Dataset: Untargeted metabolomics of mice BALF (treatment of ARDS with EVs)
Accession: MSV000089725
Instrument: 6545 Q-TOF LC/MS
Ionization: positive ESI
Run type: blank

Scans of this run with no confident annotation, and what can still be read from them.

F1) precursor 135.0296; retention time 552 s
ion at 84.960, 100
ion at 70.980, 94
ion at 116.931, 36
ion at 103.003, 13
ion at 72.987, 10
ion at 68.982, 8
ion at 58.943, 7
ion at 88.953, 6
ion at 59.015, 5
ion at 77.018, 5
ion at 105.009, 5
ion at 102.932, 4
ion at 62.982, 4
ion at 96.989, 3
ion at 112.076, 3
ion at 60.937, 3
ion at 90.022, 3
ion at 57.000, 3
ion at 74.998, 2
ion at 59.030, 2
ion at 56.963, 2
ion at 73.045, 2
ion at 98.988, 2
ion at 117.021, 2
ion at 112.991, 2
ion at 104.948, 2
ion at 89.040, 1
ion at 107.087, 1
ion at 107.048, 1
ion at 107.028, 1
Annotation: Likely inorganic or metal-containing ion.

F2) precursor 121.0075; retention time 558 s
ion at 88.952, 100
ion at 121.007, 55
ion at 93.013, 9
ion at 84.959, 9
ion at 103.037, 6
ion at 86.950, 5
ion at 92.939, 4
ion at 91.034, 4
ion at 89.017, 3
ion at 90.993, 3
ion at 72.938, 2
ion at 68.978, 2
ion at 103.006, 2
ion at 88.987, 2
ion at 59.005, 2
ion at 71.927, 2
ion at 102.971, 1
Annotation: Likely inorganic or metal-containing ion. A better scan would help confirm this.

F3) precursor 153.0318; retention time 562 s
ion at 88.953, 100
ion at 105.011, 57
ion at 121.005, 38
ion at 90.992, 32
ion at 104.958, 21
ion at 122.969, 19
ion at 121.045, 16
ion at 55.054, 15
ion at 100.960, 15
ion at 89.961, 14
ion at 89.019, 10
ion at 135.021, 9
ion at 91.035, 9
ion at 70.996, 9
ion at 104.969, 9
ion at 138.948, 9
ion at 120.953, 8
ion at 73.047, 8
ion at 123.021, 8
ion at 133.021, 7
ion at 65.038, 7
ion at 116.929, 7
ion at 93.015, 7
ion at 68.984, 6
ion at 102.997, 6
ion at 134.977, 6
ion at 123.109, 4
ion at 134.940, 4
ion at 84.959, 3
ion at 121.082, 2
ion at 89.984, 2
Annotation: Ion formula probably C4H10O4P+. Much of the strong signal is not assigned to this ion.

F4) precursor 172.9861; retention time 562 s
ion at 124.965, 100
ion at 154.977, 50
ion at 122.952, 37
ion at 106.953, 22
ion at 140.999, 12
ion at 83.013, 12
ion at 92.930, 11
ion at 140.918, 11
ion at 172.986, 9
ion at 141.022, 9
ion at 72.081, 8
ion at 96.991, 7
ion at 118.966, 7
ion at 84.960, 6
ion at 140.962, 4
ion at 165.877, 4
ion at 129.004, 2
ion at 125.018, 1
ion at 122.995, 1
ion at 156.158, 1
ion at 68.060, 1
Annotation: Likely inorganic or metal-containing ion.

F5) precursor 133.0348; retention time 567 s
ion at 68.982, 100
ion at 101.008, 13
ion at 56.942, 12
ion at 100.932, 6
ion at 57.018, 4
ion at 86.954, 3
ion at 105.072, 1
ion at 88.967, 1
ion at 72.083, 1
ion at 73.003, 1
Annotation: Probably not a sample metabolite as such: magnesium adduct ion, MgC3H9O4+.

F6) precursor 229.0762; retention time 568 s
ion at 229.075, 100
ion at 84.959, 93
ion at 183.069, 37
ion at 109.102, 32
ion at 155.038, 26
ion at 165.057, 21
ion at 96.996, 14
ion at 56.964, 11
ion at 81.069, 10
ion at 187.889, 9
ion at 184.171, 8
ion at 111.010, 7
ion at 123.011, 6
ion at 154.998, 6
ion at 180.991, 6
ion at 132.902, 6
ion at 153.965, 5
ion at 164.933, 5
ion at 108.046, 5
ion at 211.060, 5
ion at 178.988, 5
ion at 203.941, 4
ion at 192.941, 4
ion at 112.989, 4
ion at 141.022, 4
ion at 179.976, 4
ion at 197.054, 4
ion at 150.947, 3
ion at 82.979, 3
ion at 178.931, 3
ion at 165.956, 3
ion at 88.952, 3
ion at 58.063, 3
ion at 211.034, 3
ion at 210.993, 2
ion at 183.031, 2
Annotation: Probably not a sample metabolite as such: calcium adduct ion, CaC9H17O4+.

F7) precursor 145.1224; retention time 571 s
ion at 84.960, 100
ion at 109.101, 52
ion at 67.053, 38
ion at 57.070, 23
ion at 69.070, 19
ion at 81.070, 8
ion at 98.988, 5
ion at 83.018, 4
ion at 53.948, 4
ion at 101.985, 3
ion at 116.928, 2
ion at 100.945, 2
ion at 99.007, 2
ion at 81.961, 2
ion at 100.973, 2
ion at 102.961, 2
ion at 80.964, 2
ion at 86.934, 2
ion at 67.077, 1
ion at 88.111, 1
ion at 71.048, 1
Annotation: Ion formula probably C8H17O2+. This ion alone may not settle the call.
Peaks: 109.101 = C8H13+ loss of 2 H2O; 81.070 = C6H9+ loss of C2H8O2; 69.070 = C5H9+ loss of C3H8O2; 67.053 = C5H7+ loss of C3H10O2; 57.070 = C4H9+ loss of C4H8O2

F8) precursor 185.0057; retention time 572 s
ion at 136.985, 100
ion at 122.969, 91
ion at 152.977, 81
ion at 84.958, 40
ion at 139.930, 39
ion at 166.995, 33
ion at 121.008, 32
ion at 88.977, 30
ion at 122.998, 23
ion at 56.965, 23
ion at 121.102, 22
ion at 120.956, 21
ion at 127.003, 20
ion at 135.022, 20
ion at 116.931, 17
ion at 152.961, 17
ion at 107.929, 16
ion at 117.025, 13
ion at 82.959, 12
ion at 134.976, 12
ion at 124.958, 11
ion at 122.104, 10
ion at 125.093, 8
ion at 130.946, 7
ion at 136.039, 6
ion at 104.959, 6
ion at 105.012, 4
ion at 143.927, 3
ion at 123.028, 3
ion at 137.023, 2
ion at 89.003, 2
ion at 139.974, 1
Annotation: Neutral losses: H2O to 166.995.

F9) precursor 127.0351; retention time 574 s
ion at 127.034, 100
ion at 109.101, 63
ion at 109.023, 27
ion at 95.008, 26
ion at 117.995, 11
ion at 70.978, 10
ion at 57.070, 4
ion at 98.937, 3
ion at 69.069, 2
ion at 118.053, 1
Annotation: Neutral losses: H2O to 109.023, CH4O to 95.008.

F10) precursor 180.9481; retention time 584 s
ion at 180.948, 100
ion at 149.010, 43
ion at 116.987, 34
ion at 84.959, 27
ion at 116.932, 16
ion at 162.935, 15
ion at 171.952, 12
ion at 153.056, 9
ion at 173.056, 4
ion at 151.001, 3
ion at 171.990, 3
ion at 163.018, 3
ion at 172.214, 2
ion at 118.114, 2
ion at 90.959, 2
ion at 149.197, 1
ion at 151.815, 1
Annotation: Likely inorganic or metal-containing ion.

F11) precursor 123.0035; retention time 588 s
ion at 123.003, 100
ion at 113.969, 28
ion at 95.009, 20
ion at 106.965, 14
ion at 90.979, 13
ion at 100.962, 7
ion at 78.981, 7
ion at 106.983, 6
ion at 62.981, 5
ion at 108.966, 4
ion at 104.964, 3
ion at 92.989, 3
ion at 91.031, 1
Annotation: Likely inorganic or metal-containing ion. A better scan would help confirm this.

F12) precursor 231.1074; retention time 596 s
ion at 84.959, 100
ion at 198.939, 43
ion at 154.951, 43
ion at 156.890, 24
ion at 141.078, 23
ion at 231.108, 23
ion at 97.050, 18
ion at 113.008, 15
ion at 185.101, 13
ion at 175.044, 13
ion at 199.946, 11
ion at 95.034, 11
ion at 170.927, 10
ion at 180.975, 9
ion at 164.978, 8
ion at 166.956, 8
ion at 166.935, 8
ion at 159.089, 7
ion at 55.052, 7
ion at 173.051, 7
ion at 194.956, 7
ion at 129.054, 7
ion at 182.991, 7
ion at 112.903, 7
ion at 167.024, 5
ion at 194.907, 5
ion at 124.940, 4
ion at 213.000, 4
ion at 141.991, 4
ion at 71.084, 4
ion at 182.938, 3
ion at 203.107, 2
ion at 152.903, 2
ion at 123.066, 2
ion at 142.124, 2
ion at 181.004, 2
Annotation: Neutral losses: CH2O2 to 185.101, C4H8 to 175.044.

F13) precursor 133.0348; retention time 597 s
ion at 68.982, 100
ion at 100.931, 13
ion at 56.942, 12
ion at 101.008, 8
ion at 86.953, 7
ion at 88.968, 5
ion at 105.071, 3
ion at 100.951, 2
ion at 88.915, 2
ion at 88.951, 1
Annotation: Probably not a sample metabolite as such: magnesium adduct ion, MgC3H9O4+.

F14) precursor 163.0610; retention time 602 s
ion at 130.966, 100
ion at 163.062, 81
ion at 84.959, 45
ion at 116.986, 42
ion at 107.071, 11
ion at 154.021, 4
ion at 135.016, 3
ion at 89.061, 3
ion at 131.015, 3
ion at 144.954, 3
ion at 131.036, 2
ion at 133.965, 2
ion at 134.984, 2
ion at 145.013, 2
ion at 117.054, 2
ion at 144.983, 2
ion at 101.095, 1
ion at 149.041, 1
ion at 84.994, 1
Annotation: Ion formula probably C6H11O5+. A better scan would help confirm this. Much of the strong signal is not assigned to this ion.

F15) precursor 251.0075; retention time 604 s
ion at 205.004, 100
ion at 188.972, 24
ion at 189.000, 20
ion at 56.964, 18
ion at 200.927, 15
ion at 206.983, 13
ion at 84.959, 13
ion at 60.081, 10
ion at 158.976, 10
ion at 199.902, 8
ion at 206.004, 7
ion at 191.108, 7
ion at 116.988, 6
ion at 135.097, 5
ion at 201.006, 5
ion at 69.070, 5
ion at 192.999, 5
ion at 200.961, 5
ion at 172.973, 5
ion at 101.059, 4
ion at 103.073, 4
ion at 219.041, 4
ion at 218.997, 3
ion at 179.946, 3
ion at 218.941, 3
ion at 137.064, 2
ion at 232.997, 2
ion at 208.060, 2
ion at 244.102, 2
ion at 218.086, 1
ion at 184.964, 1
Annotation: Not annotated.

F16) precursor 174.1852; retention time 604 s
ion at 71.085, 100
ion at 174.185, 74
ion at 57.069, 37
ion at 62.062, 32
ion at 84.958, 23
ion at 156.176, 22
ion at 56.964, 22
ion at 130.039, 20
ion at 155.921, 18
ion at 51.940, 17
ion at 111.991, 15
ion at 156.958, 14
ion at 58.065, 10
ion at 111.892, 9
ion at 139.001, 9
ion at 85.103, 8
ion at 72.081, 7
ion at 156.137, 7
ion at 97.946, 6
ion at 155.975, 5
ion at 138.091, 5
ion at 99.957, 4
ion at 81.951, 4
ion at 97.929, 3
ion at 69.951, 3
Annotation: Ion formula probably C10H24NO+.
